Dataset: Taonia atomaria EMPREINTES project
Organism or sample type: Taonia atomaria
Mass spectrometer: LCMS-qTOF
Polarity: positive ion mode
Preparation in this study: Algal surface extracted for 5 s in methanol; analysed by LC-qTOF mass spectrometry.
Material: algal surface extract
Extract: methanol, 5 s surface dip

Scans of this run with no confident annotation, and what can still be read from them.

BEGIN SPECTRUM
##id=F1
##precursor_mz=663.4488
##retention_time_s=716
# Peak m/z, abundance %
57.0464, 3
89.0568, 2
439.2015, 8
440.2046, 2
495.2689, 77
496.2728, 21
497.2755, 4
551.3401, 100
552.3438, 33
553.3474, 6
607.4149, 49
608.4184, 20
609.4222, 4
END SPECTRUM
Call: Ion formula C42H64O4P+; adduct and structure open. This scan alone may not settle the call. Some main peaks are unassigned, so the spectrum may be mixed.

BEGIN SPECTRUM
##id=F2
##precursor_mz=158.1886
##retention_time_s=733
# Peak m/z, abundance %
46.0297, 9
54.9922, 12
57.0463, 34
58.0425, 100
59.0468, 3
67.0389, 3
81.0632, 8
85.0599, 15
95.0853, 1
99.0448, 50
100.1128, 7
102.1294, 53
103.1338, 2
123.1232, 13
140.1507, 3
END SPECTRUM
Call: Best ion formula, uncertain: C10H24N+. Some main peaks are unassigned, so the spectrum may be mixed.

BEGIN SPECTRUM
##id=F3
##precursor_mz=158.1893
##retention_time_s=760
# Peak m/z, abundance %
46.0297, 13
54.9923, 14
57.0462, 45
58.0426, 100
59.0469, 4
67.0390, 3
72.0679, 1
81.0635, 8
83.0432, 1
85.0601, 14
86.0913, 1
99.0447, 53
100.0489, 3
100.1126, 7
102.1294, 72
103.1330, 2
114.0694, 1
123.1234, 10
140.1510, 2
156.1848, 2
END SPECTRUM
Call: Best ion formula, uncertain: C10H24N+. Some main peaks are unassigned, so the spectrum may be mixed.

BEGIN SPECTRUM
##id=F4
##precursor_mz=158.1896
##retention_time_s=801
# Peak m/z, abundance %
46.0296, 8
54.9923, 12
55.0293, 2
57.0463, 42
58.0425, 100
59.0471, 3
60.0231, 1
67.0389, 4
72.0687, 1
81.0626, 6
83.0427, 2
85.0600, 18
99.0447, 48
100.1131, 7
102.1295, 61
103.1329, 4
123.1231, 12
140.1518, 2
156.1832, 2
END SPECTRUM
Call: Small ions: 100.1131 C6H14N+. No formula scored well. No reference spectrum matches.

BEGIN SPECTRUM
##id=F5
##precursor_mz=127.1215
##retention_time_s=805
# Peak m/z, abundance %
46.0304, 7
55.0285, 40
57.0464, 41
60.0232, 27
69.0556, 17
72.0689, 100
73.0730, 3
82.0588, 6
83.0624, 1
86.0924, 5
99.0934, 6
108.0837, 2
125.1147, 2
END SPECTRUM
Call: Ion C7H15N2+, likely [M+H]+ of C7H14N2; structure open. Estimated probability 0.75.
Annotated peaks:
55.0285 C2H3N2+

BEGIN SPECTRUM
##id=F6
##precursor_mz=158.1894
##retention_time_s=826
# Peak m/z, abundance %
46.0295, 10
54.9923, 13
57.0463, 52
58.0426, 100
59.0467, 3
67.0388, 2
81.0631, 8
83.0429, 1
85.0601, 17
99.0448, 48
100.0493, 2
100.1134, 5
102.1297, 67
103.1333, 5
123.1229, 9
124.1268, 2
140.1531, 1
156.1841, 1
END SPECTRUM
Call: Best ion formula, uncertain: C10H24N+. This scan alone may not settle the call. Some main peaks are unassigned, so the spectrum may be mixed.

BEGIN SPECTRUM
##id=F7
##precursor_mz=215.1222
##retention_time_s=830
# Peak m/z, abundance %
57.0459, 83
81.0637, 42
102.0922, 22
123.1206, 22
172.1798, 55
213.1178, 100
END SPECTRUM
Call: Small ions: 102.0922 C5H12NO+, 57.0459 C2H5N2+. No formula scored well. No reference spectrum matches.

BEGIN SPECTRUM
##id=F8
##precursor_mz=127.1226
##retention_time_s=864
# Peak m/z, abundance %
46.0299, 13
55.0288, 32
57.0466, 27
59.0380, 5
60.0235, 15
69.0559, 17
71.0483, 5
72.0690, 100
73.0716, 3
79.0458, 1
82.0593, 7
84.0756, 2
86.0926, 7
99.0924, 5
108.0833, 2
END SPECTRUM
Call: Ion C7H15N2+, likely [M+H]+ of C7H14N2; structure open. Estimated probability 0.75.
Annotated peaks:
99.0924 C5H11N2+
55.0288 C2H3N2+

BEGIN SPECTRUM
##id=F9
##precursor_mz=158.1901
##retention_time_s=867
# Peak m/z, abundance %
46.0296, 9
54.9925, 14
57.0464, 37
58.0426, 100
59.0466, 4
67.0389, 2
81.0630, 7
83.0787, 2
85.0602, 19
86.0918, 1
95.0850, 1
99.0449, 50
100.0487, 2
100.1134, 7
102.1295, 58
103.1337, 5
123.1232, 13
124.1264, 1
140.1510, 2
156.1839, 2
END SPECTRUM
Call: Precursor loses C4H8 to 102.1295. Small ions: 100.1134 C6H14N+. No formula scored well. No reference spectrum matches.

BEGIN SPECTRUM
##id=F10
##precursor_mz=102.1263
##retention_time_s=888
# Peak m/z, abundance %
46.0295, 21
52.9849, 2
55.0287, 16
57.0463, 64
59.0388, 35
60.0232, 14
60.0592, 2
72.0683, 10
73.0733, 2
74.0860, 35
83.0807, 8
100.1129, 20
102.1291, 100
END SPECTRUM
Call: Best ion formula, uncertain: C6H16N+. This scan alone may not settle the call. Some main peaks are unassigned, so the spectrum may be mixed.

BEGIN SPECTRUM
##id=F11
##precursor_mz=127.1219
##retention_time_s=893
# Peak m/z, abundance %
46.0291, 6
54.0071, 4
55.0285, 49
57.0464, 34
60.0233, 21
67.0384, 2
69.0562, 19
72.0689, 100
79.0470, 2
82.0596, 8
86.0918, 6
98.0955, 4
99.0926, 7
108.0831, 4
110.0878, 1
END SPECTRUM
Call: Ion C7H15N2+, likely [M+H]+ of C7H14N2; structure open. Estimated probability 0.75.
Annotated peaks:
99.0926 C5H11N2+
98.0955 C6H12N+
55.0285 C2H3N2+

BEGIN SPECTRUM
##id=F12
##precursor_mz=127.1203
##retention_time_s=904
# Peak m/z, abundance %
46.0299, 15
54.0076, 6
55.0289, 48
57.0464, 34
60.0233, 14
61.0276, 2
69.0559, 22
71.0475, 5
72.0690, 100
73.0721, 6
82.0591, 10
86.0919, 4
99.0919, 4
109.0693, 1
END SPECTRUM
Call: Ion C7H15N2+, likely [M+H]+ of C7H14N2; structure open. Estimated probability 0.75.
Annotated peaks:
99.0919 C5H11N2+
55.0289 C2H3N2+

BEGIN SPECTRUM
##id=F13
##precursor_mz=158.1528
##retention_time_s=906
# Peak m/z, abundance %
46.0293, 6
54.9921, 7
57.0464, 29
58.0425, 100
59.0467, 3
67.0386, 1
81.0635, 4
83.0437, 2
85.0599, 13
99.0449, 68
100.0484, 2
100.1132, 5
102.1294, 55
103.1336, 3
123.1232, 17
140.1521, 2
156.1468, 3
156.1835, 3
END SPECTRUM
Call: Best ion formula, uncertain: C9H20NO+.

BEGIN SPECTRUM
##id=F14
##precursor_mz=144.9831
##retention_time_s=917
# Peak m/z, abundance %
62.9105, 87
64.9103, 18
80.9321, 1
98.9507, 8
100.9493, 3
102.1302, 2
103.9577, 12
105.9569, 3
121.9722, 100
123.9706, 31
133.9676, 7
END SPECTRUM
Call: Reads as inorganic or metal-containing ion. Estimated probability 0.80.

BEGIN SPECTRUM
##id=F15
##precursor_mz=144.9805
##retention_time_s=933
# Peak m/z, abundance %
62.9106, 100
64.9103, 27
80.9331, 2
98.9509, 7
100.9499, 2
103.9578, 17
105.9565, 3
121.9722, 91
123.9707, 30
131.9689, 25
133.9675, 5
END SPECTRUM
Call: Reads as inorganic or metal-containing ion. Estimated probability 0.80.

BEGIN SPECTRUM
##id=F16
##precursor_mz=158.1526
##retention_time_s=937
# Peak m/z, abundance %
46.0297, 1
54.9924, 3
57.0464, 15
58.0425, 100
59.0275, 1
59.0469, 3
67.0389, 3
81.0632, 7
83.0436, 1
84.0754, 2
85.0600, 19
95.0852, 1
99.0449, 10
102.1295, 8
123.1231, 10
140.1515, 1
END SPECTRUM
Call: Best ion formula, uncertain: C9H20NO+. Estimated probability 0.85.

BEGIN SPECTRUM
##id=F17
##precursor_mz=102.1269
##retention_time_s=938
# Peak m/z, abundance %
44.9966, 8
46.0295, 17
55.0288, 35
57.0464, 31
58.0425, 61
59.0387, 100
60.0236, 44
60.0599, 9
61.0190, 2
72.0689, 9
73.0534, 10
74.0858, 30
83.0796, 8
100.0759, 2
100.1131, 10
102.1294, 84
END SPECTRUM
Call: Small ions: 100.1131 C6H14N+. No formula scored well. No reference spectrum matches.
